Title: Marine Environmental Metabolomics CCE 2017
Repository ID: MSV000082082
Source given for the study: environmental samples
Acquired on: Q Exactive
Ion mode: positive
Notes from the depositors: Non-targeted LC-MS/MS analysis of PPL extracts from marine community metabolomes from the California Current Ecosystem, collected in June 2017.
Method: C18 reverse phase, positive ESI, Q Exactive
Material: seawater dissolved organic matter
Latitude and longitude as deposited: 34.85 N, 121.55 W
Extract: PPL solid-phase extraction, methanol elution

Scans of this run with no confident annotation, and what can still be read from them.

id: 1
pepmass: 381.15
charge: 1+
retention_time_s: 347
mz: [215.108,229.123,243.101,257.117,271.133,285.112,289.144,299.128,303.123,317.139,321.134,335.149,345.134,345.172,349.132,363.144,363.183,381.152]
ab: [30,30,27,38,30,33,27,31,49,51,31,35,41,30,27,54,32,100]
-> Reads as calcium adduct ion (CaC14H31NO6S+).

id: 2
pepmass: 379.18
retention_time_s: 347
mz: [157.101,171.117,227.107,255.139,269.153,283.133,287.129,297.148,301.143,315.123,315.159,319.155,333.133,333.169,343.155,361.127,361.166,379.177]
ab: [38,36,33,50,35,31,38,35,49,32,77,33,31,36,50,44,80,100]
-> Reads as calcium adduct ion (CaC16H34NO4Cl+).

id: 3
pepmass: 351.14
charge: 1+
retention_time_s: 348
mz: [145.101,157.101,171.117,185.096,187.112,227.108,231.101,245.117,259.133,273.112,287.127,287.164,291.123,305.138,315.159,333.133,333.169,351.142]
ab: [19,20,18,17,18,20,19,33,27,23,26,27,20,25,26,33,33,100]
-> Reads as calcium adduct ion (CaC18H28O2Cl+).

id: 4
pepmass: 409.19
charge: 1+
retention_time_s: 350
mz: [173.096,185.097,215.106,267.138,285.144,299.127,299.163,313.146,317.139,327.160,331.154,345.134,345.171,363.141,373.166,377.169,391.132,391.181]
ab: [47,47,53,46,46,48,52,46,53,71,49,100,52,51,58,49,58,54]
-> Reads as calcium adduct ion (CaC17H36NO5Cl+).

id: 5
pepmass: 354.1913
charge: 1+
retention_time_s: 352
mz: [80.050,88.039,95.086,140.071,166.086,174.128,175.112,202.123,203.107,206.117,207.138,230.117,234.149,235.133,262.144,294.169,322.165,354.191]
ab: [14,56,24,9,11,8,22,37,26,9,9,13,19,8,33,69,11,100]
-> Fragments with one fitting formula: 174.128 C12H16N+, 140.071 C7H10NO2+, 95.086 C7H11+, 88.039 C3H6NO2+, 80.050 C5H6N+. No formula scored well. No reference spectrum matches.

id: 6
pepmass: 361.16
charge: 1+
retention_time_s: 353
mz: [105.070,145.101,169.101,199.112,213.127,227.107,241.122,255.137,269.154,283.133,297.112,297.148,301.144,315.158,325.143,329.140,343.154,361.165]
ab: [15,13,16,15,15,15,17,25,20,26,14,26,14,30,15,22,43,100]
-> Fragments with one fitting formula: 169.101 C13H13+, 105.070 C8H9+. No formula scored well. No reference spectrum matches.

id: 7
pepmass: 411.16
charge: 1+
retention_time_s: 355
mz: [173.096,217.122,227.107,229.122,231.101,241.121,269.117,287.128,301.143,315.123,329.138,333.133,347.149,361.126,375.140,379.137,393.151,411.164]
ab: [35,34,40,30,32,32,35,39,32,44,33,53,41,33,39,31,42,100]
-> Reads as calcium adduct ion (CaC15H33NO7S+).

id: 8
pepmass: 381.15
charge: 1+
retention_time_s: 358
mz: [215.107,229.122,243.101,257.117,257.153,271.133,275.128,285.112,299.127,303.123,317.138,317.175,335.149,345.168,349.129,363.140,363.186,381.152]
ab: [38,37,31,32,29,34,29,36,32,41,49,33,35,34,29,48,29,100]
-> Reads as calcium adduct ion (CaC14H31NO6S+).
